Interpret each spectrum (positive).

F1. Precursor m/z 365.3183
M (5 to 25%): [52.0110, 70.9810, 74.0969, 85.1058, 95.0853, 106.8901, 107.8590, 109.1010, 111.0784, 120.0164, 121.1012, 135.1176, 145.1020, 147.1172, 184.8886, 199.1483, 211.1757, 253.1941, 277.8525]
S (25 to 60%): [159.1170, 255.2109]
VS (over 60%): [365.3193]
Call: Low-mass fragments fit 159.1170 C12H15+, 147.1172 C11H15+, 121.1012 C9H13+, 109.1010 C8H13+, 95.0853 C7H11+, 74.0969 C4H12N+. No formula scored well. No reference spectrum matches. It comes off at 8.5 min.

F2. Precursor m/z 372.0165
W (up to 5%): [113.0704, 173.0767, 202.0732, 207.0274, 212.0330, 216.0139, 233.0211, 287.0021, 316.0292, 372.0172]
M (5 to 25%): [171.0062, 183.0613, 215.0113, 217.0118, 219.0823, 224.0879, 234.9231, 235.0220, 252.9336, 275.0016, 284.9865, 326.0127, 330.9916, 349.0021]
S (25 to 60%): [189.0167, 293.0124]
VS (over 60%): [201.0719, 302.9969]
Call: Ranked ion formulas (unconfirmed): C9H16N3O7P2S+ 0.11. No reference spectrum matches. It comes off at 12.0 min.

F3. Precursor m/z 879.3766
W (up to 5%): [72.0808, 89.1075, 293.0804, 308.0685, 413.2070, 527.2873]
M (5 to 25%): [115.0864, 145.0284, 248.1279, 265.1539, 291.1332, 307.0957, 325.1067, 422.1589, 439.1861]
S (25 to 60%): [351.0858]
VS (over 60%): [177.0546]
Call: Likely formula C48H54N4O12 ([M+H]+, ion C48H55N4O12+). Estimated probability 0.88. It comes off at 4.7 min.
Annotated peaks: 72.0808 C4H10N+; 115.0864 C5H11N2O+; 145.0284 C9H5O2+; 177.0546 C10H9O3+; 248.1279 C14H18NO3+; 265.1539 C14H21N2O3+; 291.1332 C15H19N2O4+; 307.0957 C19H15O4+; 325.1067 C19H17O5+; 351.0858 C20H15O6+; 413.2070 C23H29N2O5+; 422.1589 C24H24NO6+; 439.1861 C24H27N2O6+

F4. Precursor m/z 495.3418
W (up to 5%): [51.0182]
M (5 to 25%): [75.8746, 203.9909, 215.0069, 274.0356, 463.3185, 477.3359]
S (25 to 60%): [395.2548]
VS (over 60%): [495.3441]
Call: Ion formula probably C30H48NaO4+. Estimated probability 0.83. It comes off at 8.4 min.
Annotated peaks: 395.2548 C24H36NaO3+; 463.3185 C29H44NaO3+ (CH4O lost); 495.3441 precursor

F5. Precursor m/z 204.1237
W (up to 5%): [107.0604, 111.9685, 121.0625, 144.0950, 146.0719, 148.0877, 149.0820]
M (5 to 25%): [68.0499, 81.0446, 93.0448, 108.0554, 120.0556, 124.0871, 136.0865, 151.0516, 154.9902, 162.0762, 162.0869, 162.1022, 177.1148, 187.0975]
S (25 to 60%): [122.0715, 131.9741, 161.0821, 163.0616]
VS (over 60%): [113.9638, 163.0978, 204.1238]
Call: The ion is C10H14N5+. It comes off at 8.6 min.

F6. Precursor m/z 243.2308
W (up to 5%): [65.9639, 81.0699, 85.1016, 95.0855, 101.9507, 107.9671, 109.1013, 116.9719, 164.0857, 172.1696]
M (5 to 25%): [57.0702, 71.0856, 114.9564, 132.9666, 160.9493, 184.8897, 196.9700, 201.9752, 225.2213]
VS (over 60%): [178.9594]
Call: Mass differences fit H2O to 225.2213. Low-mass fragments fit 71.0856 C5H11+, 57.0702 C4H9+. No formula scored well. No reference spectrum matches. It comes off at 7.5 min.

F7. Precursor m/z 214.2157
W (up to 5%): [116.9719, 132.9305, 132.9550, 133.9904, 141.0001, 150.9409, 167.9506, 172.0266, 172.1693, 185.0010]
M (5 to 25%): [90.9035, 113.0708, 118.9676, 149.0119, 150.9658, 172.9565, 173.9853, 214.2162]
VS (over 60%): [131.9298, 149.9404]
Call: Reads as inorganic or metal-containing ion. Estimated probability 0.80. It comes off at 7.5 min.

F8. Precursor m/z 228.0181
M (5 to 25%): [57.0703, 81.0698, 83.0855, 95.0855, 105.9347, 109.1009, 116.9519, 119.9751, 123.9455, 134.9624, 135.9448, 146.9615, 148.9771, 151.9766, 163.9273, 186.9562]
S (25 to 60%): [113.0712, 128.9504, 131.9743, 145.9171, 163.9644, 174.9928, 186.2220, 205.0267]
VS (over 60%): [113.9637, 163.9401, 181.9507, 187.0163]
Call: Reads as inorganic or metal-containing ion. Estimated probability 0.80. It comes off at 5.5 min.

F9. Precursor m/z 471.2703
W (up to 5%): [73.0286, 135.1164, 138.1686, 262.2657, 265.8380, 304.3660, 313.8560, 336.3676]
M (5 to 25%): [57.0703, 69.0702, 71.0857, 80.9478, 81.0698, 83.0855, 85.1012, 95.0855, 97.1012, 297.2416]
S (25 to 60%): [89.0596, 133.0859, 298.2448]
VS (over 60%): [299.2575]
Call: Likely the lipid LPG 15:0 (C21H43O9P, [M+H]+). Another ion of the same compound would help confirm this. Estimated probability 0.72. It comes off at 7.0 min.
Annotated peaks: 57.0703 C4H9+; 69.0702 C5H9+; 71.0857 C5H11+; 81.0698 C6H9+; 83.0855 C6H11+; 85.1012 C6H13+; 89.0596 C4H9O2+; 95.0855 C7H11+; 97.1012 C7H13+; 133.0859 C6H13O3+; 135.1164 C10H15+; 297.2416 C18H33O3+; 299.2575 C18H35O3+

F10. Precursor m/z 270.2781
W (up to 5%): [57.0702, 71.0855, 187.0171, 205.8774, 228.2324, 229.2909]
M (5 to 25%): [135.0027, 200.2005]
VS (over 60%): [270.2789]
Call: Likely formula C17H35NO ([M+H]+, ion C17H36NO+). It comes off at 8.2 min.

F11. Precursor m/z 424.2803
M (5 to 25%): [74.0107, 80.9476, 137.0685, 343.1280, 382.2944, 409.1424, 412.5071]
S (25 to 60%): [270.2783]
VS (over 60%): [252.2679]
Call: Likely formula C20H42NO6P ([M+H]+, ion C20H43NO6P+). Likely class: Glycerophospholipids. A better scan would help confirm this. Estimated probability 0.84. It comes off at 6.8 min.
Annotated peaks: 252.2679 C17H34N+; 270.2783 C17H36NO+

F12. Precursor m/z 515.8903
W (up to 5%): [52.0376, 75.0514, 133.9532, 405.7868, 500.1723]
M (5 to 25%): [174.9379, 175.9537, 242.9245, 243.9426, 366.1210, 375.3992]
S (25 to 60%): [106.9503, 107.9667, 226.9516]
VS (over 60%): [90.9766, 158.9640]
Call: Reads as inorganic or metal-containing ion. Estimated probability 0.80. It comes off at 11.7 min.

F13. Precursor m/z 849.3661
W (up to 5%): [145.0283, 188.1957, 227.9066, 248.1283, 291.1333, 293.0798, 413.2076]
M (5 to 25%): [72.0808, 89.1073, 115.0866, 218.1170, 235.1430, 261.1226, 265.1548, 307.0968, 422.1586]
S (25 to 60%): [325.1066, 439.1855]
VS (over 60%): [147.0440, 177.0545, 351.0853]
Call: Ion formula probably C47H53N4O11+. Estimated probability 0.78. It comes off at 4.7 min.
Annotated peaks: 72.0808 C4H10N+; 89.1073 C4H13N2+; 115.0866 C5H11N2O+; 147.0440 C9H7O2+; 177.0545 C10H9O3+; 218.1170 C13H16NO2+; 261.1226 C14H17N2O3+; 265.1548 C14H21N2O3+; 293.0798 C18H13O4+; 325.1066 C19H17O5+; 351.0853 C20H15O6+; 439.1855 C24H27N2O6+

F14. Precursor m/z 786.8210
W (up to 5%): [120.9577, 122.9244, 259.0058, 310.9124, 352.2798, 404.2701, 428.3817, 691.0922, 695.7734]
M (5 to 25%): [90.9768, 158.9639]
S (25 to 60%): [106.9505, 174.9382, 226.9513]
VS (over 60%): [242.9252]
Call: Probably not a sample metabolite as such: salt cluster ion, C11H7O18F6Na9K+. Estimated probability 0.91. It comes off at 11.9 min.

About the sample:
Organism or sample type: Elephas maximus
Mass spectrometer: Q Exactive
Material: feces
Extract: 50% methanol
Method: LC-MS/MS, Q Exactive, DDA
Data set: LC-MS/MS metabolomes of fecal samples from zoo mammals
